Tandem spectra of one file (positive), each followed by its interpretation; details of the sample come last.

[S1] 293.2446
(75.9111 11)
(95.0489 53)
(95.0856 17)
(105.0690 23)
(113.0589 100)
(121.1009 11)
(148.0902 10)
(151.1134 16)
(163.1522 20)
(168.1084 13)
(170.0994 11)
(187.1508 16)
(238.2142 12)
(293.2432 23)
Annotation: Ion formula probably C19H33O2+. A better scan would help confirm this. Elutes at 10.2 min.
Peak assignments: 95.0489 = C6H7O+; 95.0856 = C7H11+; 105.0690 = C8H9+; 113.0589 = C6H9O2+; 121.1009 = C9H13+

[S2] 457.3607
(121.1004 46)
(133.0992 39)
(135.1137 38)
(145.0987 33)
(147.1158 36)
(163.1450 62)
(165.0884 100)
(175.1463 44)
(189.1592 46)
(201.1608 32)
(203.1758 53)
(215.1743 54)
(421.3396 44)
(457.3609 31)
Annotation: Neutral losses: 2 H2O to 421.3396. Elutes at 10.3 min.

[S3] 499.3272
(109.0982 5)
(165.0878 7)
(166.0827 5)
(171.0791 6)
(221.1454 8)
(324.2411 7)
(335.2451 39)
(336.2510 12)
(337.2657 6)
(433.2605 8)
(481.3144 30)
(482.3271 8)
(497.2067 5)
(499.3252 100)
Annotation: Neutral losses: H2O to 481.3144. Elutes at 10.4 min.

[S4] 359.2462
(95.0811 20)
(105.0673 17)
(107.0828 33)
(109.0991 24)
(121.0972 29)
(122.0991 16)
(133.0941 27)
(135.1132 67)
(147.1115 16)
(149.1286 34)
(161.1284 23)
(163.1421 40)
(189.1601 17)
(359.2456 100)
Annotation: By mass alone: 147.1115 C6H15N2O2+. Elutes at 10.4 min.

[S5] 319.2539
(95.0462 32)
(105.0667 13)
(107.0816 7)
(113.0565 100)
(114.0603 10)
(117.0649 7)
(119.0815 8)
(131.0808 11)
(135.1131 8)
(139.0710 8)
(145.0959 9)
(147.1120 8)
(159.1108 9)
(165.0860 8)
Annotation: By mass alone: 117.0649 C4H9N2O2+. Elutes at 10.5 min.

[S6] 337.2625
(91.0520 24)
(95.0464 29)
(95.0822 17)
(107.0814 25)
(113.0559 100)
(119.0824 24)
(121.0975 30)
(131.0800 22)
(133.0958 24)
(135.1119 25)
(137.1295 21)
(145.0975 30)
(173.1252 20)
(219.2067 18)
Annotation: By mass alone: 135.1119 C5H15N2O2+, 133.0958 C5H13N2O2+, 131.0800 C5H11N2O2+. Elutes at 10.5 min.

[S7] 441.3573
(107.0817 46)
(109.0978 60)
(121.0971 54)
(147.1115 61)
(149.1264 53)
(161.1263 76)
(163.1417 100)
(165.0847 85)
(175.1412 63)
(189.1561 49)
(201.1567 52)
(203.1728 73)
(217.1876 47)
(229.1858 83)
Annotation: By mass alone: 147.1115 C6H15N2O2+. Elutes at 10.6 min.

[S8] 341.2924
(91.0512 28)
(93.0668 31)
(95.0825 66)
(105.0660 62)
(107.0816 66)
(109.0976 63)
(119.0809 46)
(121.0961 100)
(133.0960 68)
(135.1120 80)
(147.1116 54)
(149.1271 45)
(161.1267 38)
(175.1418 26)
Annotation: By mass alone: 149.1271 C6H17N2O2+, 147.1116 C6H15N2O2+, 135.1120 C5H15N2O2+, 133.0960 C5H13N2O2+, 121.0961 C4H13N2O2+. Candidate ion formulas, none certain: C18H37N4O2+ 0.43. Elutes at 10.6 min.

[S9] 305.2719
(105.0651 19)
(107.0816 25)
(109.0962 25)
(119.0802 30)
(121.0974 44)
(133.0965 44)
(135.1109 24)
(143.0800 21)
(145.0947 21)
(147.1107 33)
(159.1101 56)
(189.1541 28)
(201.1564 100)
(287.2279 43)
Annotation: By mass alone: 105.0651 C3H9N2O2+. Elutes at 10.6 min.

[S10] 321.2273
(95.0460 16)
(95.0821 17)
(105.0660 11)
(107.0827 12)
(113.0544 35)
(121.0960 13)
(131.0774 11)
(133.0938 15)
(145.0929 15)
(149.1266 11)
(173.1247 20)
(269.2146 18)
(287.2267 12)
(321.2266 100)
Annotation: By mass alone: 121.0960 C4H13N2O2+. Elutes at 10.7 min.

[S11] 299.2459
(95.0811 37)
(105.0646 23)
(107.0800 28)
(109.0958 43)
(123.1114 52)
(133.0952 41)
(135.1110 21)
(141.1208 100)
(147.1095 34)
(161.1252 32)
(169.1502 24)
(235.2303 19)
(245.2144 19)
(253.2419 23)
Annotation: Neutral losses: CH2O2 to 253.2419, 3 H2O to 245.2144, CH2O2 + H2O to 235.2303. Elutes at 10.7 min.

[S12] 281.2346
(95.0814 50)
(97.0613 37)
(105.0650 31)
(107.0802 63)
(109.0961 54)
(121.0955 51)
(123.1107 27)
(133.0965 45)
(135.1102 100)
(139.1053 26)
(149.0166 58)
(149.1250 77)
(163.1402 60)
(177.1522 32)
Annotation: No confident match or formula. Elutes at 10.7 min.

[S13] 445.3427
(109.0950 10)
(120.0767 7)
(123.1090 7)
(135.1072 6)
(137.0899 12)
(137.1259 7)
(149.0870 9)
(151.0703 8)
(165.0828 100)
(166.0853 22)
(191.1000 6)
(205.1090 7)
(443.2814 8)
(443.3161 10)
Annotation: Ion formula probably C27H45N2O3+. Much of the strong signal is not assigned to this ion. Elutes at 10.8 min.

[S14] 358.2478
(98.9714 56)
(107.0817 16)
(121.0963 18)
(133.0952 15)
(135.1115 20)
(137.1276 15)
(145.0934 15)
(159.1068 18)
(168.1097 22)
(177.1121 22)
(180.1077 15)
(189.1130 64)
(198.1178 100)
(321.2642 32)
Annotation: By mass alone: 135.1115 C5H15N2O2+, 121.0963 C4H13N2O2+. Elutes at 10.9 min.

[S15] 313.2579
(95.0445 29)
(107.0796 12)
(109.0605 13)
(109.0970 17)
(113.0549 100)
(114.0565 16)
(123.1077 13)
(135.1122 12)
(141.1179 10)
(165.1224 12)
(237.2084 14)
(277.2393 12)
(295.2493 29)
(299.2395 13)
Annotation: Unknown. Elutes at 10.9 min.

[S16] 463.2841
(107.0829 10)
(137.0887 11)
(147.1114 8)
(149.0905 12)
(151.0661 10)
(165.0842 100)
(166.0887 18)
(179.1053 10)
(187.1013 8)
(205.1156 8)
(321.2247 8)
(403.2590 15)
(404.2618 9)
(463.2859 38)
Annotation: By mass alone: 149.0905 C5H13N2O3+, 147.1114 C6H15N2O2+. Elutes at 11.0 min.

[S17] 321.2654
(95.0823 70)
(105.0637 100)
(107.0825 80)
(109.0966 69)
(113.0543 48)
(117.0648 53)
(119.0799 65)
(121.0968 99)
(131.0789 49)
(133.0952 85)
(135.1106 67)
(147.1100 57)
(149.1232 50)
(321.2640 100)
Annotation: By mass alone: 119.0799 C4H11N2O2+, 117.0648 C4H9N2O2+. Elutes at 11.2 min.

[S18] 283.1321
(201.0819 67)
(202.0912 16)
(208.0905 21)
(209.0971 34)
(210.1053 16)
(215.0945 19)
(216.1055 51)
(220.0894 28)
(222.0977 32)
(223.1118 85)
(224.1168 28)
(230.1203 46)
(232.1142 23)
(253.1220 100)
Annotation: Neutral losses: CH2O to 253.1220, C2H4O2 to 223.1118. Elutes at 11.2 min.

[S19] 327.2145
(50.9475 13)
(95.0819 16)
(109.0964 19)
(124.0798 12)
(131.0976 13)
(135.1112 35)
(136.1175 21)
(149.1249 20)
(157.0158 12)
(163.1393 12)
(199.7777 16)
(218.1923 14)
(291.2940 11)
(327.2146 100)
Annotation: Ion formula probably C18H31O5+. The call may need more than this one scan. Much of the strong signal is not assigned to this ion. Elutes at 11.4 min.

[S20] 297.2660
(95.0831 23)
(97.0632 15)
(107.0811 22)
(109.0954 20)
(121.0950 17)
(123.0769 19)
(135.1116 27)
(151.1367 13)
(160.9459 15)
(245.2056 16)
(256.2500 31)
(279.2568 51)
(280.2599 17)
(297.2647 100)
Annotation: Unassigned. Elutes at 11.4 min.

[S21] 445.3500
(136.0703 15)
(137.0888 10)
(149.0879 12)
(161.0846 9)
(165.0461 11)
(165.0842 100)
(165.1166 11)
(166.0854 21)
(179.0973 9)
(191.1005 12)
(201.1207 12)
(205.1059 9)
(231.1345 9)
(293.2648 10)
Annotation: Unknown. Elutes at 11.4 min.

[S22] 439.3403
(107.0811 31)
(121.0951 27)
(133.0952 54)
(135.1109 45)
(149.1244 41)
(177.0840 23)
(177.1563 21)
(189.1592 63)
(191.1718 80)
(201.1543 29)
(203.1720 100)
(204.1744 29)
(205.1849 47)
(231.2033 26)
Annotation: No annotation. Elutes at 11.5 min.

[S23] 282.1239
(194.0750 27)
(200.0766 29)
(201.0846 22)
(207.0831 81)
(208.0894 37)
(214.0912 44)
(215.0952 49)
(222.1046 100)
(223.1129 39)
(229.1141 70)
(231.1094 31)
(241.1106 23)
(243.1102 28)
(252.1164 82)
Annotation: Ion C16H16N3O2+, likely [M+H]+ of C16H15N3O2; structure open. Elutes at 11.6 min.

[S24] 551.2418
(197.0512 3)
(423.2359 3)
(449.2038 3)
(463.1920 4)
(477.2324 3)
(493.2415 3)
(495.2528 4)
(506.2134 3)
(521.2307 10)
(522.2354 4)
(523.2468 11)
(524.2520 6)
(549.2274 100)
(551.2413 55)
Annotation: Neutral losses: CO to 523.2468. Candidate ion formulas, none certain: C23H39N2O13+ 0.13. Elutes at 11.7 min.

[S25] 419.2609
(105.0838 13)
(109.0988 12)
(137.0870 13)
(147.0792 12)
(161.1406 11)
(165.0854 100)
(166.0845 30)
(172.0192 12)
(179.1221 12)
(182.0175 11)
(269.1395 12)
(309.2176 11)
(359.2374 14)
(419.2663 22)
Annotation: Neutral losses: C2H4O2 to 359.2374. By mass alone: 161.1406 C6H17N4O+. Elutes at 11.8 min.

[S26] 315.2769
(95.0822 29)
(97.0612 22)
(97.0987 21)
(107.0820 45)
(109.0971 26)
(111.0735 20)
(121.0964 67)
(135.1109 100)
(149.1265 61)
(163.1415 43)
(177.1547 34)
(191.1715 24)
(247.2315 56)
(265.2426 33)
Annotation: By mass alone: 121.0964 C4H13N2O2+. Elutes at 12.0 min.

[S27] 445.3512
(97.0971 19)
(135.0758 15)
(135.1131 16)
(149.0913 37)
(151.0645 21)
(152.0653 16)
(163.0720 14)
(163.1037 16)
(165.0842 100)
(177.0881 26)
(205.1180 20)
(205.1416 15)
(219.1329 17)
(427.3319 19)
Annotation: Not annotated. Elutes at 12.2 min.

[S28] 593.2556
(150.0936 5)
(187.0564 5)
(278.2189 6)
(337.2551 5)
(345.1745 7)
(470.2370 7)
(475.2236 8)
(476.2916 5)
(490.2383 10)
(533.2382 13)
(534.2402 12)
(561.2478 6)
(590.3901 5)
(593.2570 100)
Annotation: Ion formula probably C28H42NaO12+. A better scan would help confirm this. Elutes at 12.2 min.

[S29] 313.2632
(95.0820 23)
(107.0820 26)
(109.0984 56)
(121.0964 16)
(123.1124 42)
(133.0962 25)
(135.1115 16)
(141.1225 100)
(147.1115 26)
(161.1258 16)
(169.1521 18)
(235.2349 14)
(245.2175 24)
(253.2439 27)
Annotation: No confident match or formula. Elutes at 12.3 min.

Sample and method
The study covers: Homo sapiens, Rattus norvegicus
Acquired on: maXis
Preparation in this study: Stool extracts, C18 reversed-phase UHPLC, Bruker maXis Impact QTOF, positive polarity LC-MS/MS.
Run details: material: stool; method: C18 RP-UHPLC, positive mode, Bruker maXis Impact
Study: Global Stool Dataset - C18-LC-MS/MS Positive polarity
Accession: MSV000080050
